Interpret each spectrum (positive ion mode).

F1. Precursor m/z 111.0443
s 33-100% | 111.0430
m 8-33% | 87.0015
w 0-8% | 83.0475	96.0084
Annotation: The ion is C6H7O2+. A better scan would help confirm this. Retention time: 0.6 min.

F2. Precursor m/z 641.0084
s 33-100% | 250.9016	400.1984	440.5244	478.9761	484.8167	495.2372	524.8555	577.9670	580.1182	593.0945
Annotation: Likely inorganic or metal-containing ion. (p = 0.65). Retention time: 1.2 min.

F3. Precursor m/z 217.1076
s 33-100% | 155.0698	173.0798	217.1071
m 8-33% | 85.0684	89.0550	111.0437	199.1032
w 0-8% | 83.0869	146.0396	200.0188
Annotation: The ion is C10H17O5+. A better scan would help confirm this. Retention time: 2.4 min.

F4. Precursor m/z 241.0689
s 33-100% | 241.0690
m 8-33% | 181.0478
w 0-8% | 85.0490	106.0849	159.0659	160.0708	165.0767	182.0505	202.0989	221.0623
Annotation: [M+Na]+ of C9H14O6, probably triacetin, CC(=O)OCC(COC(C)=O)OC(C)=O. Likely class: Glycerolipids. A better scan would help confirm this. (p = 0.84). Retention time: 2.6 min.
Peak formulas, by exact mass: 181.0478 C7H10NaO4+ loss of C2H4O2; 241.0690 C9H14NaO6+ precursor
Structure candidates for C9H14O6 [M+Na]+, most likely first: 0.84 triacetin, CC(=O)OCC(COC(C)=O)OC(C)=O; 0.16 something else

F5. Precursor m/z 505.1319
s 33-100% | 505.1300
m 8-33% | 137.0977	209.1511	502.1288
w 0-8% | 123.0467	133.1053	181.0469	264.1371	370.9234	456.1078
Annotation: Tentative composition C22H26NaO12+. A better scan would help confirm this. Retention time: 2.7 min.

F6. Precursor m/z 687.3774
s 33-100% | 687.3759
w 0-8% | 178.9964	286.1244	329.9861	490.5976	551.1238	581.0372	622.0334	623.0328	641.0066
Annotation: Tentative composition C29H60NaO16+. Another ion of the same compound would help confirm this. Retention time: 2.8 min.

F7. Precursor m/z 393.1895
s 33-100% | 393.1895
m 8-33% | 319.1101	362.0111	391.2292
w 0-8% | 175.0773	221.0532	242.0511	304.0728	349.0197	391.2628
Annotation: The ion is C19H30NaO7+. Another ion of the same compound would help confirm this. Retention time: 2.9 min.

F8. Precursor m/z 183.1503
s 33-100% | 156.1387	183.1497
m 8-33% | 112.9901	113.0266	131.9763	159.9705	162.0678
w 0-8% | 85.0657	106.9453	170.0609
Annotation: Precursor loses HCN to 156.1387. Small ions: 156.1387 C9H18NO+. Retention time: 3.0 min.

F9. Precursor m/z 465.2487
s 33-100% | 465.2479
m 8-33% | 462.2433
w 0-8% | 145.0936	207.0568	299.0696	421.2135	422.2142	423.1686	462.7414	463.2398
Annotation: No annotation. Retention time: 3.0 min.

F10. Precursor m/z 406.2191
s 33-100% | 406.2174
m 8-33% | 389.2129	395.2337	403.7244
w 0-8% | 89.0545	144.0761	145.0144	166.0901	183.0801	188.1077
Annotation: Tentative composition C20H33NNaO6+. Another ion of the same compound would help confirm this. Retention time: 3.1 min.

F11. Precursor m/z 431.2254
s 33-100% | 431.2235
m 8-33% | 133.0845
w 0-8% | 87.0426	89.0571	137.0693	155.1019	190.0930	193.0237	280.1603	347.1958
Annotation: The ion is C19H36NaO9+. Another ion of the same compound would help confirm this. Retention time: 3.5 min.

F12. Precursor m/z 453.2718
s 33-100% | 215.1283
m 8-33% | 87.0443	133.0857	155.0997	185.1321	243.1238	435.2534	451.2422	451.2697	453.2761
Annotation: Tentative composition C21H41O10+. A better scan would help confirm this. (p = 0.68). Retention time: 3.6 min.
Peak formulas, by exact mass: 87.0443 C4H7O2+; 133.0857 C6H13O3+; 185.1321 C14H17+; 215.1283 C11H19O4+
Structure candidates for C21H40O10 [M+H]+, most likely first: 0.13 O=C(O)CCCCCCCC(=O)OCCOCCOCCOCCOCCOCCO (in silico); 0.87 something else

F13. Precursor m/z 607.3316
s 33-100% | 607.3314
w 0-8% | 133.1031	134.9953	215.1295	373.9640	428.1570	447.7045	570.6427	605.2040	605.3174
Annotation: Tentative composition C27H52NaO13+. Another ion of the same compound would help confirm this. Retention time: 3.7 min.

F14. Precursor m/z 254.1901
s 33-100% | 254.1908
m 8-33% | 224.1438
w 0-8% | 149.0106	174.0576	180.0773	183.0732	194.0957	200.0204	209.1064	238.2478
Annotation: Tentative composition C18H24N+. Retention time: 3.7 min.

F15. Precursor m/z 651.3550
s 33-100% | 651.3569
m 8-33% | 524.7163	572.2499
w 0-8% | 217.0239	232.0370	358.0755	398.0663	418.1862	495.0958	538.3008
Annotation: The ion is C29H56NaO14+. Another ion of the same compound would help confirm this. Retention time: 3.8 min.

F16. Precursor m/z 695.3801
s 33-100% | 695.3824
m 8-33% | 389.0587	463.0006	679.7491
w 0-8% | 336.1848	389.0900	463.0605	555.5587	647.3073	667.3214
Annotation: Tentative composition C31H60NaO15+. Another ion of the same compound would help confirm this. Retention time: 3.8 min.

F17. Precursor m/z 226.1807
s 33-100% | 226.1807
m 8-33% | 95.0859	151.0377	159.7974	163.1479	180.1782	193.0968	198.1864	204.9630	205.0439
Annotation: Tentative composition C13H24NO2+. Retention time: 3.9 min.

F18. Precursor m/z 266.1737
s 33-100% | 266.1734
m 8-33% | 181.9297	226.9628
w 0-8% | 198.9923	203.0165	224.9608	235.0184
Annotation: Tentative composition C13H25NNaO3+. Another ion of the same compound would help confirm this. Retention time: 3.9 min.

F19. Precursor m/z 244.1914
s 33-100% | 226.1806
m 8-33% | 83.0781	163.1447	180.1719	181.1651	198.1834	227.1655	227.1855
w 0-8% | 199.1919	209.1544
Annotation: Likely formula C13H25NO3 ([M+H]+, ion C13H26NO3+). A better scan would help confirm this. (p = 0.86). Retention time: 3.9 min.
Peak formulas, by exact mass: 226.1806 C13H24NO2+ loss of H2O
Structure candidates for C13H25NO3 [M+H]+, most likely first: 0.31 N-Undecanoylglycine, CCCCCCCCCCC(=O)NCC(=O)O; 0.69 something else

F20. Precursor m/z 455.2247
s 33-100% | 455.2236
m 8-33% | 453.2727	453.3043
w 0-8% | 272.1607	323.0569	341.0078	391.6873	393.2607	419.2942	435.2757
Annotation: Tentative composition C21H36NaO9+. A better scan would help confirm this. Retention time: 4.1 min.

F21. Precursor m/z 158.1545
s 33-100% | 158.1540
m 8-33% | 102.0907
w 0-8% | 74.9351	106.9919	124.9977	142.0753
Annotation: Likely formula C9H19NO ([M+H]+, ion C9H20NO+). A better scan would help confirm this. (p = 0.81). Retention time: 4.2 min.
Peak formulas, by exact mass: 102.0907 C5H12NO+ loss of C4H8; 158.1540 C9H20NO+ precursor

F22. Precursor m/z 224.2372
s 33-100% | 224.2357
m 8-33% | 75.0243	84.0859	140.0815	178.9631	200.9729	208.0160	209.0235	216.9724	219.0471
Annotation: Tentative composition C15H30N+. A better scan would help confirm this. Retention time: 4.2 min.

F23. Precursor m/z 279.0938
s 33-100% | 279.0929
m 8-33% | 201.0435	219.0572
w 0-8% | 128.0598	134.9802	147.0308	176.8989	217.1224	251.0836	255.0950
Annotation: Tentative composition C18H16OP+. A better scan would help confirm this. Retention time: 4.3 min.

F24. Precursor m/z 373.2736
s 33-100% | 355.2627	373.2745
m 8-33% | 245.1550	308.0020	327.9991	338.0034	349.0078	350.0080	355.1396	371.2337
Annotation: The ion is C24H37O3+. Some main peaks are unassigned, so the spectrum may be mixed. Retention time: 4.5 min.

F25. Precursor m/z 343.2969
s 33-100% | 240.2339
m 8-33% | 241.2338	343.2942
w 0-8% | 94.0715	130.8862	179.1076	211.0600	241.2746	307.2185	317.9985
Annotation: The ion is C19H39N2O3+. A better scan would help confirm this. Retention time: 4.6 min.

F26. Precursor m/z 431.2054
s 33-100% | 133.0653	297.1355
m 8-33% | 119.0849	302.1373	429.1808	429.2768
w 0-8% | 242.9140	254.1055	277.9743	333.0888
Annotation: Tentative composition C24H31O7+. A better scan would help confirm this. (p = 0.80). Retention time: 4.8 min.
Peak formulas, by exact mass: 119.0849 C9H11+; 133.0653 C9H9O+

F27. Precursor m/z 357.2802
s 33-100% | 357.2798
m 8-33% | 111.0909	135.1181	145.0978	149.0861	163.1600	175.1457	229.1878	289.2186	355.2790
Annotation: Tentative composition C24H37O2+. A better scan would help confirm this. Retention time: 5.2 min.

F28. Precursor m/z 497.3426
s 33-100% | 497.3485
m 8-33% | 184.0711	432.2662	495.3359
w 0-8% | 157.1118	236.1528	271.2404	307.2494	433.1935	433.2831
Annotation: No annotation. Retention time: 6.0 min.

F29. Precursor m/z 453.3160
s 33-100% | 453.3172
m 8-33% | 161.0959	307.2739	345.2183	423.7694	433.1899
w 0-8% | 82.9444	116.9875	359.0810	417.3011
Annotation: Tentative composition C24H46NaO6+. A better scan would help confirm this. Retention time: 6.1 min.

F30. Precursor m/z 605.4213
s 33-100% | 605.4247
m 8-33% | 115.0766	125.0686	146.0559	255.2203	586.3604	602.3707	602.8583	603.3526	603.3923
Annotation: Tentative composition C30H62NaO10+. A better scan would help confirm this. Retention time: 6.3 min.

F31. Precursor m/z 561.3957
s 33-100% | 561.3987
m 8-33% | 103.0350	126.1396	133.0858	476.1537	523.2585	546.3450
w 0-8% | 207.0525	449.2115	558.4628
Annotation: Tentative composition C28H58NaO9+. A better scan would help confirm this. Retention time: 6.3 min.

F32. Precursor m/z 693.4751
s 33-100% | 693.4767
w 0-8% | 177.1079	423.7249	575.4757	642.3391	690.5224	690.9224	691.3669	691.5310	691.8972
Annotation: The ion is C34H70NaO12+. Another ion of the same compound would help confirm this. Retention time: 6.4 min.

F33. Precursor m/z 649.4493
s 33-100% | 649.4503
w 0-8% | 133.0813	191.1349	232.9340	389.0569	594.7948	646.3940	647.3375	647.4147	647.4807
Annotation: Tentative composition C32H66NaO11+. Another ion of the same compound would help confirm this. Retention time: 6.4 min.

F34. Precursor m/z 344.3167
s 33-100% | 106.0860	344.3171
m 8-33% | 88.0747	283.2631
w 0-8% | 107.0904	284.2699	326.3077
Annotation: [M+H]+ of C20H41NO3; probably N,N-bis(2-hydroxyethyl)hexadecanamide, CCCCCCCCCCCCCCCC(=O)N(CCO)CCO or a near isomer. Likely class: Fatty Acyls. (p = 0.78). Retention time: 6.4 min.
Peak formulas, by exact mass: 88.0747 C4H10NO+; 106.0860 C4H12NO2+; 283.2631 C18H35O2+ loss of C2H7NO; 344.3171 C20H42NO3+ precursor
Structure candidates for C20H41NO3 [M+H]+, most likely first: 0.78 N,N-bis(2-hydroxyethyl)hexadecanamide, CCCCCCCCCCCCCCCC(=O)N(CCO)CCO; 0.22 something else
